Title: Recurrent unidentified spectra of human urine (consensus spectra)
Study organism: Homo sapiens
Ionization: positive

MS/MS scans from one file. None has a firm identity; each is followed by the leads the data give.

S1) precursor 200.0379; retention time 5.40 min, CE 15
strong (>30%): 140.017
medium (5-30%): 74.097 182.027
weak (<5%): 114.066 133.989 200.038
Ion C8H10NO3S+, likely [M+H]+ of C8H9NO3S; structure open.
Assigned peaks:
  140.017 C6H6NOS+ (loss of C2H4O2)
  182.027 C8H8NO2S+ (loss of H2O)
  200.038 C8H10NO3S+ precursor

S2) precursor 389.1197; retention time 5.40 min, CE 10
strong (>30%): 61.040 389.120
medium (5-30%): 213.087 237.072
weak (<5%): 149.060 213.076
Ranked ion formulas (unconfirmed): C15H21N2O10+ (91% of fragment height). Top candidate: [M+H]+ of C15H20N2O10. Assuming C15H21N2O10+: fragment formulas: 237.072 C7H13N2O7+, 213.087 C9H13N2O4+, 149.060 C9H9O2+.

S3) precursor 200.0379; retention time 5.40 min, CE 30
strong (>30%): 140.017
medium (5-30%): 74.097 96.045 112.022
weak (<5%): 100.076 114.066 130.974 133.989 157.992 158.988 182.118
Ion C8H10NO3S+, likely [M+H]+ of C8H9NO3S; structure open.
Assigned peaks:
  96.045 C5H6NO+
  112.022 C5H6NS+ (loss of C3H4O3)
  140.017 C6H6NOS+ (loss of C2H4O2)

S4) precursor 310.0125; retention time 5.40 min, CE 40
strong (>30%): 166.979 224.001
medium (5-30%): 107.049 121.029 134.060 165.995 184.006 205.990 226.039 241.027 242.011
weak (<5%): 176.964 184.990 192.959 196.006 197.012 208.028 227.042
Reads as metal adduct ion.

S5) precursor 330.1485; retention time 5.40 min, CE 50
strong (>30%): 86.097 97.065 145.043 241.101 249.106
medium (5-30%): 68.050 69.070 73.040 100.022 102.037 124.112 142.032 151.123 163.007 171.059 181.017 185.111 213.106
Ion C14H24N3O4S+, likely [M+H]+ of C14H23N3O4S; structure open.
Assigned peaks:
  68.050 C4H6N+
  69.070 C5H9+
  73.040 C2H5N2O+
  86.097 C5H12N+
  97.065 C6H9O+
  100.022 C4H6NS+
  102.037 C4H8NS+
  124.112 C8H14N+
  142.032 C6H8NOS+
  145.043 C5H9N2OS+
  151.123 C9H15N2+
  163.007 C5H7O4S+
  171.059 C7H11N2OS+
  185.111 C9H17N2S+
  213.106 C10H17N2OS+
  241.101 C11H17N2O2S+ (loss of C3H7NO2)
  249.106 C13H17N2OS+ (loss of CH7NO3)

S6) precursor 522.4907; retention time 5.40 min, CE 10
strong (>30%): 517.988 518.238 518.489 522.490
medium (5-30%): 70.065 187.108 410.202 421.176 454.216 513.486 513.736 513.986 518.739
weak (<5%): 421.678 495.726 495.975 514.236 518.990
Ion formula probably C33H64NO3+. This scan alone may not settle the call.

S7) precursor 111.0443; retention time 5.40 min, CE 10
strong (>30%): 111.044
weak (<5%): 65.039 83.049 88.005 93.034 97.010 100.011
Ion C6H7O2+, likely [M+H]+ of C6H6O2; structure open.

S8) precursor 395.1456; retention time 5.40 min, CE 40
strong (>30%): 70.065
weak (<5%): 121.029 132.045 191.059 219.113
Low-mass fragments fit 70.065 C4H8N+. Possible markers: 70.065 (proline immonium). Ranked ion formulas (unconfirmed): C18H23N2O8+ (87% of fragment height). Top candidate: [M+H]+ of C18H22N2O8.

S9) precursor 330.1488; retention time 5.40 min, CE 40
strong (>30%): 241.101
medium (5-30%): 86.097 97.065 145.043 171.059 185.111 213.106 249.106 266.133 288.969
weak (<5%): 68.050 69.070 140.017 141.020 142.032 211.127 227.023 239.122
Ion C14H24N3O4S+, likely [M+H]+ of C14H23N3O4S; structure open.
Assigned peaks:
  86.097 C5H12N+
  97.065 C6H9O+
  145.043 C5H9N2OS+
  171.059 C7H11N2OS+
  185.111 C9H17N2S+
  213.106 C10H17N2OS+
  239.122 C12H19N2OS+ (loss of C2H5NO3)
  241.101 C11H17N2O2S+ (loss of C3H7NO2)
  249.106 C13H17N2OS+ (loss of CH7NO3)
  266.133 C13H20N3OS+ (loss of CH2O2 + H2O)

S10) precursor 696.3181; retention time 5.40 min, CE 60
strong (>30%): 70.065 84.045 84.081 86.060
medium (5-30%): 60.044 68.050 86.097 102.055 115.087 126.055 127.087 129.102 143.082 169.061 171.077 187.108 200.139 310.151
Low-mass fragments fit 171.077 C7H11N2O3+, 169.061 C7H9N2O3+, 143.082 C6H11N2O2+, 129.102 C6H13N2O+, 127.087 C6H11N2O+, 126.055 C6H8NO2+, 115.087 C5H11N2O+, 102.055 C4H8NO2+, 86.097 C5H12N+, 86.060 C4H8NO+, 84.081 C5H10N+, 84.045 C4H6NO+, 70.065 C4H8N+, 68.050 C4H6N+, 60.044 C2H6NO+. Possible markers: 84.081 (lysine or pipecolate immonium), 84.045 (glutamate or glutamine fragment), 70.065 (proline immonium).

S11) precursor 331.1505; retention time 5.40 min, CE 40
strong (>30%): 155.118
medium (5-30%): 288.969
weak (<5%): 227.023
Ion C14H23N2O7+, likely [M+H]+ of C14H22N2O7; structure open. This scan alone may not settle the call.
Assigned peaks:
  155.118 C8H15N2O+

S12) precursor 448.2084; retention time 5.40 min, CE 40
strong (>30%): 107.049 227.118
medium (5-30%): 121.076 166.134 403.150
Likely CN(C)CCN(Cc1ccc(OC2OC(C(=O)O)C(O)C(O)C2O)cc1)c1ccccn1 or a close isomer (C22H29N3O7, [M+H]+). Likely class: Organooxygen compounds.
Possible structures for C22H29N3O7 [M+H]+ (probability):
  CN(C)CCN(Cc1ccc(OC2OC(C(=O)O)C(O)C(O)C2O)cc1)c1ccccn1, p=0.77
  other, p=0.23
Assigned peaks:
  107.049 C7H7O+
  121.076 C7H9N2+
  166.134 C9H16N3+
  227.118 C14H15N2O+
  403.150 C20H23N2O7+ (loss of C2H7N)

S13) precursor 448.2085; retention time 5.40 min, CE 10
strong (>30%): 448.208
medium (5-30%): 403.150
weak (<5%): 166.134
Likely CN(C)CCN(Cc1ccc(OC2OC(C(=O)O)C(O)C(O)C2O)cc1)c1ccccn1 or a close isomer (C22H29N3O7, [M+H]+). This scan alone may not settle the call.
Possible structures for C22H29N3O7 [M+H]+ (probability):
  CN(C)CCN(Cc1ccc(OC2OC(C(=O)O)C(O)C(O)C2O)cc1)c1ccccn1, p=0.72
  other, p=0.28
Assigned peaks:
  166.134 C9H16N3+
  403.150 C20H23N2O7+ (loss of C2H7N)
  448.208 C22H30N3O7+ precursor

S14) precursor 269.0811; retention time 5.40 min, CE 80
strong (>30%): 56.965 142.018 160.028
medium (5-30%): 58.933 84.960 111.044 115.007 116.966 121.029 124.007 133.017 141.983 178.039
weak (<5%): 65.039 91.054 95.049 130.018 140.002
Ion formula probably C16H13O4+. This scan alone may not settle the call. Some main peaks are unassigned, so the spectrum may be mixed.

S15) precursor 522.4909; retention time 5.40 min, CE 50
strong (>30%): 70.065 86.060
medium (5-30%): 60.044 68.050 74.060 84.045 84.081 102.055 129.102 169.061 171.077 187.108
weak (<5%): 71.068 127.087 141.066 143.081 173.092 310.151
Low-mass fragments fit 171.077 C7H11N2O3+, 169.061 C7H9N2O3+, 129.102 C6H13N2O+, 102.055 C4H8NO2+, 86.060 C4H8NO+, 84.081 C5H10N+, 84.045 C4H6NO+, 74.060 C3H8NO+, 70.065 C4H8N+, 68.050 C4H6N+, 60.044 C2H6NO+. Possible markers: 84.081 (lysine or pipecolate immonium), 84.045 (glutamate or glutamine fragment), 70.065 (proline immonium).

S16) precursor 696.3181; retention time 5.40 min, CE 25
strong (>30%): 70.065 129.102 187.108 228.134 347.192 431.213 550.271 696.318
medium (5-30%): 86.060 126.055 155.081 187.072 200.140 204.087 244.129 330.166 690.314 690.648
Low-mass fragments fit 155.081 C7H11N2O2+, 129.102 C6H13N2O+, 126.055 C6H8NO2+, 86.060 C4H8NO+, 70.065 C4H8N+. Possible markers: 70.065 (proline immonium).

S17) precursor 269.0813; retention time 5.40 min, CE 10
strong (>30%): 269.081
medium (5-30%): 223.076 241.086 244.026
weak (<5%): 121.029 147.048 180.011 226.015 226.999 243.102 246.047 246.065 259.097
Ion formula probably C16H13O4+.
Assigned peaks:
  223.076 C15H11O2+ (loss of CH2O2)
  241.086 C15H13O3+ (loss of CO)
  269.081 C16H13O4+ precursor

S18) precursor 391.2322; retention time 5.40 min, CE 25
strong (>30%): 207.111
Ion formula C18H32N4NaO4+; adduct and structure open. This scan alone may not settle the call.
Assigned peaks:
  207.111 C9H16N2NaO2+

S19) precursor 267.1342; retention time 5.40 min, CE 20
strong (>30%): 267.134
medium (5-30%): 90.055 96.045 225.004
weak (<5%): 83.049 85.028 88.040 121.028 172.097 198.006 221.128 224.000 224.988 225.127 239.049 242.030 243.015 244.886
Ion formula C13H19N2O4+; adduct and structure open. This scan alone may not settle the call.
Assigned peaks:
  83.049 C5H7O+
  85.028 C4H5O2+
  88.040 C3H6NO2+
  90.055 C3H8NO2+
  96.045 C5H6NO+
  121.028 C7H5O2+
  172.097 C8H14NO3+ (loss of C5H5NO)
  221.128 C12H17N2O2+ (loss of CH2O2)
  267.134 C13H19N2O4+ precursor

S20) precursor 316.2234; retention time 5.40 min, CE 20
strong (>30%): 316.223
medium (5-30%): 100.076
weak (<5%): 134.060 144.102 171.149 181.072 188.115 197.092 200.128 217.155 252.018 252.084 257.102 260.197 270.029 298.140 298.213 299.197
Ion C15H30N3O4+, likely [M+H]+ of C15H29N3O4; structure open.
Assigned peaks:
  100.076 C5H10NO+
  134.060 C8H8NO+
  144.102 C7H14NO2+
  171.149 C9H19N2O+
  200.128 C10H18NO3+
  217.155 C10H21N2O3+ (loss of C5H9NO)
  260.197 C12H26N3O3+ (loss of C3H4O)
  298.213 C15H28N3O3+ (loss of H2O)
  299.197 C15H27N2O4+ (loss of NH3)
  316.223 C15H30N3O4+ precursor

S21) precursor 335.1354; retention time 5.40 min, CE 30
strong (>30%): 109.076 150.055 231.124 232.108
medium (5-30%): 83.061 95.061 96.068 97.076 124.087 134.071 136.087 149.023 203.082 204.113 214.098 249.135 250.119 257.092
Ion formula probably C15H19N4O5+.
Assigned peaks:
  83.061 C4H7N2+
  95.061 C5H7N2+
  97.076 C5H9N2+
  109.076 C6H9N2+
  124.087 C6H10N3+
  134.071 C7H8N3+
  136.087 C7H10N3+
  149.023 C8H5O3+
  150.055 C8H8NO2+
  203.082 C11H11N2O2+
  204.113 C11H14N3O+
  214.098 C12H12N3O+
  231.124 C12H15N4O+
  232.108 C12H14N3O2+
  249.135 C12H17N4O2+ (loss of C3H2O3)
  250.119 C12H16N3O3+ (loss of C3H3NO2)
  257.092 C14H13N2O3+ (loss of CH6N2O2)

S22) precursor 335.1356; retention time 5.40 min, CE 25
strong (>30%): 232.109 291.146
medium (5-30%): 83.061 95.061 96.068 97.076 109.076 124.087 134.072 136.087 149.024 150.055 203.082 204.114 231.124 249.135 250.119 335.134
Ion formula probably C15H19N4O5+.
Assigned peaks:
  83.061 C4H7N2+
  95.061 C5H7N2+
  97.076 C5H9N2+
  109.076 C6H9N2+
  124.087 C6H10N3+
  134.072 C7H8N3+
  136.087 C7H10N3+
  149.024 C8H5O3+
  150.055 C8H8NO2+
  203.082 C11H11N2O2+
  204.114 C11H14N3O+
  231.124 C12H15N4O+
  232.109 C12H14N3O2+
  249.135 C12H17N4O2+ (loss of C3H2O3)
  250.119 C12H16N3O3+ (loss of C3H3NO2)
  291.146 C14H19N4O3+ (loss of CO2)
  335.134 C15H19N4O5+ precursor

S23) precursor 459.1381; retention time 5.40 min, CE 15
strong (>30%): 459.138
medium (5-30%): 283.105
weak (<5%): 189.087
Ion formula probably C20H24N2NaO9+. Another ion of the same compound would help confirm this.
Assigned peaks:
  189.087 C7H13N2O4+
  283.105 C14H16N2NaO3+
  459.138 C20H24N2NaO9+ precursor

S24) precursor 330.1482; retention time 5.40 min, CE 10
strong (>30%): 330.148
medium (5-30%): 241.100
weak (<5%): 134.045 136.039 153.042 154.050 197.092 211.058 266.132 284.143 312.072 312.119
Ion formula C14H24N3O4S+; adduct and structure open. This scan alone may not settle the call.
Assigned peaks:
  134.045 C4H8NO4+
  136.039 C7H6NO2+
  153.042 C7H7NO3+•
  154.050 C7H8NO3+
  197.092 C9H13N2O3+
  241.100 C11H17N2O2S+ (loss of C3H7NO2)
  266.132 C13H20N3OS+ (loss of CH2O2 + H2O)
  284.143 C13H22N3O2S+ (loss of CH2O2)
  330.148 C14H24N3O4S+ precursor

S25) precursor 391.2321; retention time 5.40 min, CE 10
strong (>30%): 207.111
Ion formula C18H32N4NaO4+; adduct and structure open. This scan alone may not settle the call.
Assigned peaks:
  207.111 C9H16N2NaO2+
